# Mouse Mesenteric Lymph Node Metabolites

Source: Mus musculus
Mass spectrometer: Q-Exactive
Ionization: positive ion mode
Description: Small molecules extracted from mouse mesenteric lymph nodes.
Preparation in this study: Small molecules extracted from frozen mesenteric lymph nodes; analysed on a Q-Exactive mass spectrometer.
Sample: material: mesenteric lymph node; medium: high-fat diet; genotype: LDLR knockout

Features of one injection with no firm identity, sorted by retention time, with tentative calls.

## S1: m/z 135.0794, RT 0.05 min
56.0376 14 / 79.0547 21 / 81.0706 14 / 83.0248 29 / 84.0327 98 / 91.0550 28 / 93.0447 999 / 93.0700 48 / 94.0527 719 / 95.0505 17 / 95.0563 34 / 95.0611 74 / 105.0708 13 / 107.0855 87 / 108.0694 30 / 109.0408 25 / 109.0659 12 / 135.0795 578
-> Best ion formula, uncertain: C9H11O+. This ion alone may not settle the call. Some main peaks are unassigned, so the spectrum may be mixed.

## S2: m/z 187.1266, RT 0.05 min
51.9009 54 / 83.0860 93 C6H11+ (*C1CCCCC1) / 85.0292 59 / 88.0217 999 C3H6NS+ loss of C6H13N / 111.9977 52 / 128.0638 57 / 187.1295 414
-> Likely 3-cyclohexyl-1,1-dimethylthiourea, CN(C)C(=S)NC1CCCCC1 (C9H18N2S, [M+H]+).
Candidates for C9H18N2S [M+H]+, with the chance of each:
3-cyclohexyl-1,1-dimethylthiourea, CN(C)C(=S)NC1CCCCC1: 0.74
none of these: 0.26

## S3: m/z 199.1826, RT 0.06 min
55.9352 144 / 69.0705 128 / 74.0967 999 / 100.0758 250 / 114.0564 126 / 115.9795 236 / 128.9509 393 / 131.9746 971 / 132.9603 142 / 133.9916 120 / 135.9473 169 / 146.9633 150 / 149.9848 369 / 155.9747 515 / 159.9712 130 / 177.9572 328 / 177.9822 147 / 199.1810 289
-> Low-mass fragments fit 74.0967 C4H12N+, 69.0705 C5H9+.

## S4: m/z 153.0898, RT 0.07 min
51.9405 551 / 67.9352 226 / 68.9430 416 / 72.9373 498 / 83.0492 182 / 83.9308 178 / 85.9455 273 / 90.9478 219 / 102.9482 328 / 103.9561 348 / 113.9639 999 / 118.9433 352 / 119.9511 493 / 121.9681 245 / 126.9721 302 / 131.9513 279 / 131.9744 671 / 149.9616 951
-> Likely inorganic or metal-containing ion.

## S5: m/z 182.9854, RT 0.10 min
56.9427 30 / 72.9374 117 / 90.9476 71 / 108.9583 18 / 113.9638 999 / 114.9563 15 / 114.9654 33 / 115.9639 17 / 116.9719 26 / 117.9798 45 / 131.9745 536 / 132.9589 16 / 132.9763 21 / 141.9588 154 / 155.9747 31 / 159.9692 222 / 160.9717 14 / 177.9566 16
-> Likely inorganic or metal-containing ion.

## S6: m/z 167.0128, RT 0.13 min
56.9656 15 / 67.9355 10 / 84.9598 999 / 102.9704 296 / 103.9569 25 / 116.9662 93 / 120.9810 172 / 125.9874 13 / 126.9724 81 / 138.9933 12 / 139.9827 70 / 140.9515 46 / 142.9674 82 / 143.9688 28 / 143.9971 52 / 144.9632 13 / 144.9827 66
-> Likely inorganic or metal-containing ion.

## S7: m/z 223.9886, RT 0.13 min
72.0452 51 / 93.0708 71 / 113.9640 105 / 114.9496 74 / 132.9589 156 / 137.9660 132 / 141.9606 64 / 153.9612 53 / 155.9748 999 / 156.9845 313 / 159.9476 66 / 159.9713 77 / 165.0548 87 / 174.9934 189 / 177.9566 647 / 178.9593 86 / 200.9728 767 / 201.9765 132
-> Likely inorganic or metal-containing ion.

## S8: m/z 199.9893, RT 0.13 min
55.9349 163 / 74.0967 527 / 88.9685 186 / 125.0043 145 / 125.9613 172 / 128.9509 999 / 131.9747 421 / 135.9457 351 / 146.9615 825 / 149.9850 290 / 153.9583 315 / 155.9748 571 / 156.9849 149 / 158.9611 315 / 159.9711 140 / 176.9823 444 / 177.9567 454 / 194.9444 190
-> Likely inorganic or metal-containing ion.

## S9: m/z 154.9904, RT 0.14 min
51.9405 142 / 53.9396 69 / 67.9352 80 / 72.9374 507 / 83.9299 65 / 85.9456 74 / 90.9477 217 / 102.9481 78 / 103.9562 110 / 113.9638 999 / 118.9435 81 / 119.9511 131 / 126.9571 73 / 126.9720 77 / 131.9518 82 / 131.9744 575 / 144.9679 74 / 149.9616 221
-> Likely inorganic or metal-containing ion.

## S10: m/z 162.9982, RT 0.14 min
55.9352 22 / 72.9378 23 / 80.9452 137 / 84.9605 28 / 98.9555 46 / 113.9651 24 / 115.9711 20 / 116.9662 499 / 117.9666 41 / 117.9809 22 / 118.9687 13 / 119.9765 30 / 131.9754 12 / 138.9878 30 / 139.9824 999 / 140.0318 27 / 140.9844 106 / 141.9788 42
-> Likely inorganic or metal-containing ion.

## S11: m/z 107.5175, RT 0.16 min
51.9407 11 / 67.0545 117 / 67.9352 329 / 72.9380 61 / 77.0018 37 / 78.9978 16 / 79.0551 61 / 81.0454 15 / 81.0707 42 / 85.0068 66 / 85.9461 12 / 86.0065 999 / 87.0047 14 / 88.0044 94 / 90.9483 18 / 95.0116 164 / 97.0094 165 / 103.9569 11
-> Not annotated.

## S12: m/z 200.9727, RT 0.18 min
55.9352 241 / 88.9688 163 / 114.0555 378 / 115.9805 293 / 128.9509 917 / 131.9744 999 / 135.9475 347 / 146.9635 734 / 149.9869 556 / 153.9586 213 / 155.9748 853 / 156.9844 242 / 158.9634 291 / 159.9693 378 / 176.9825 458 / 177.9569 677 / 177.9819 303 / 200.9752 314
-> Neutral losses: C2H2O to 158.9634.

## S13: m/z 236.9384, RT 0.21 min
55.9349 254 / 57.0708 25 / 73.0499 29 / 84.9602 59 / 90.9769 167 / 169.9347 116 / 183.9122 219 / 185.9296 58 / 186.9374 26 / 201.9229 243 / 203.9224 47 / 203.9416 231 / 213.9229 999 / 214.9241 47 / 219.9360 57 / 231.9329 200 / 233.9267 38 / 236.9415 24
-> Likely inorganic or metal-containing ion.

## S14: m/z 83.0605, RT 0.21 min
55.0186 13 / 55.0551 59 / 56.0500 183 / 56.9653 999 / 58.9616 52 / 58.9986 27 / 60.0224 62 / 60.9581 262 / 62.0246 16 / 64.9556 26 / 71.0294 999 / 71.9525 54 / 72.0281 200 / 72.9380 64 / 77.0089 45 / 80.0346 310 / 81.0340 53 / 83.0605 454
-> Ion formula C4H7N2+; adduct and structure open. This scan alone may not settle the call. Some main peaks are unassigned, so the spectrum may be mixed.

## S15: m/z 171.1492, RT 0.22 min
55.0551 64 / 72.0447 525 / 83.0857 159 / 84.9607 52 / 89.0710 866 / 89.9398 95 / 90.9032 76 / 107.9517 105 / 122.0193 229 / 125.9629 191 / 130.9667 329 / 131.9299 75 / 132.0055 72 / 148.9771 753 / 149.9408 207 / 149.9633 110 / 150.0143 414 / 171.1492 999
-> Best ion formula, uncertain: C9H19N2O+. This scan alone may not settle the call.

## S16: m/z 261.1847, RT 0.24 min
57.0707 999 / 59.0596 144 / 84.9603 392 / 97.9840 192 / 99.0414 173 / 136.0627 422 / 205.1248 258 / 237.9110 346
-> Low-mass fragments fit 59.0596 C2H7N2+, 57.0707 C4H9+.

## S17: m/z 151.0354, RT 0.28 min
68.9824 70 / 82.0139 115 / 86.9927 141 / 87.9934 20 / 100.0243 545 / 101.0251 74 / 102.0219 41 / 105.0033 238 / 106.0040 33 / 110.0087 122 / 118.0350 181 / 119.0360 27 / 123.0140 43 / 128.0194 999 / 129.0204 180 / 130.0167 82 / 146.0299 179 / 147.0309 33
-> Reads as magnesium adduct ion (MgC5H7N2O2+).

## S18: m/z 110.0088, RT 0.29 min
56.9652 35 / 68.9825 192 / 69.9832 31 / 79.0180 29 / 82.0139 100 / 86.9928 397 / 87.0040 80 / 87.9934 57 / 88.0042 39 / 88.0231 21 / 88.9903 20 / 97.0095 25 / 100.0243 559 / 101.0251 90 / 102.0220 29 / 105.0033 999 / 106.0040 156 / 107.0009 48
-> Reads as magnesium adduct ion (MgC3H4NO2+).

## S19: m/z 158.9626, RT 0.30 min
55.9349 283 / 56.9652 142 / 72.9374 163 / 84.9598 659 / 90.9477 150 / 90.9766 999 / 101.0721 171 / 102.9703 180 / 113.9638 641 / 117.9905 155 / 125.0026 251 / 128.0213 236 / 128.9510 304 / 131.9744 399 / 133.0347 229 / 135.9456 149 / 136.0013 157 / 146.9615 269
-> Reads as iron adduct ion (FeC3H5NO3+). This scan alone may not settle the call.

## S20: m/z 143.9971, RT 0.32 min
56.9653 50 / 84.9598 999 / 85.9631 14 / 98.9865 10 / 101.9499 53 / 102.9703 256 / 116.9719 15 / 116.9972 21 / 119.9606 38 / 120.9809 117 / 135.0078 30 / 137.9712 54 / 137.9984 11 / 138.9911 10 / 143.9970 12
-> Reads as calcium adduct ion (CaC4H5N2Na+).

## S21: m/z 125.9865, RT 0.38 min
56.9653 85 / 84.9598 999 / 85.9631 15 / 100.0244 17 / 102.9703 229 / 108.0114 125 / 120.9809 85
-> Reads as calcium adduct ion (CaC3H4NO2+).

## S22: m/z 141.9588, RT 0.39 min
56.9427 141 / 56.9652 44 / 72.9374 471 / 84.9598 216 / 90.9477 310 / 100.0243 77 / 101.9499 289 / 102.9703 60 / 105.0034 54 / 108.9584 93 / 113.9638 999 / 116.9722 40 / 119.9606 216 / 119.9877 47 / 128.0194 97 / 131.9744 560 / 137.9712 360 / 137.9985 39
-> Likely inorganic or metal-containing ion. This scan alone may not settle the call.

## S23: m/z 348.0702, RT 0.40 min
97.0285 110 C5H5O2+ / 136.0621 999 C5H6N5+ protonated adenine / 137.0461 418 C5H5N4O+ / 137.0663 50 / 138.0514 13
-> Likely adenosine 5'-monophosphate, Nc1ncnc2c1ncn2C1OC(COP(=O)(O)O)C(O)C1O (C10H14N5O7P, [M+H]+).
Candidates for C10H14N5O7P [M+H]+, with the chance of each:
adenosine 5'-monophosphate, Nc1ncnc2c1ncn2C1OC(COP(=O)(O)O)C(O)C1O: 0.81
3'-AMP, Nc1ncnc2c1ncn2C1OC(CO)C(OP(=O)(O)O)C1O: 0.03
none of these: 0.16

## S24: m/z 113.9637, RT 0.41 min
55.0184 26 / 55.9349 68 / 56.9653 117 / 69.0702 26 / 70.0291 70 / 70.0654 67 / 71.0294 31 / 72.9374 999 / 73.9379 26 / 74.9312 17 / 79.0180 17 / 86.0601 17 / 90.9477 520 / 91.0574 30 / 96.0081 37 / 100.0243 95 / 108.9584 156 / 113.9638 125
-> Reads as iron adduct ion (FeC2H4NO+).

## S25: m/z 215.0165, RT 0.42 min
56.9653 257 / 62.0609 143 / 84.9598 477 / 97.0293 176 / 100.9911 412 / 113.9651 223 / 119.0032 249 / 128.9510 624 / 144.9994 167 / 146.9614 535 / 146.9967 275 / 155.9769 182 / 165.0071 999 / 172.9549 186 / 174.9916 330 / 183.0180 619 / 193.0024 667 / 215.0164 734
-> Best ion formula, uncertain: C6H8NaO7+. The call may need more than this one scan. Some main peaks are unassigned, so the spectrum may be mixed.
